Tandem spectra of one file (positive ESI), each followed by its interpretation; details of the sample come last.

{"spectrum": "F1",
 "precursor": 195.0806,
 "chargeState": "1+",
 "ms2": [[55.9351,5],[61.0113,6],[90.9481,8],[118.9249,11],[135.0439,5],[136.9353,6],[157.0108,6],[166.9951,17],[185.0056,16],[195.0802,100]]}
No formula scored well. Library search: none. Retention time: 4.2 min.

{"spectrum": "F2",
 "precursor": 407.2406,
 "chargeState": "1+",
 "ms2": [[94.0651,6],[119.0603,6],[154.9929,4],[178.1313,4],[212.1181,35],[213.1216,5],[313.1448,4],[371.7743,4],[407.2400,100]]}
Low-mass fragments fit 119.0603 C7H7N2+, 94.0651 C6H8N+. No formula scored well. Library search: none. Retention time: 4.2 min.

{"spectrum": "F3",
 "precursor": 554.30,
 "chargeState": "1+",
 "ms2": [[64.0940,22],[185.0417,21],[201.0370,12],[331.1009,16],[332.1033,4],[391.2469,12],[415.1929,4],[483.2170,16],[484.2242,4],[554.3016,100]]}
Ion formula probably C27H46NaO10+. The selected precursor is its M+1 isotope peak. Estimated probability 0.71. Retention time: 4.4 min.

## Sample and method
Species: Euphorbiaceae
MS platform: Q-Exactive Plus
Preparation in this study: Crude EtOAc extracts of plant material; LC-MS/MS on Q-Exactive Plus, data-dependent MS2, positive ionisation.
Material: plant crude extract
Setting: New Caledonia
Method: Q-Exactive Plus, ddMS2, positive mode
Extract: ethyl acetate
Data set: New Caledonian Euphorbiaceae part2
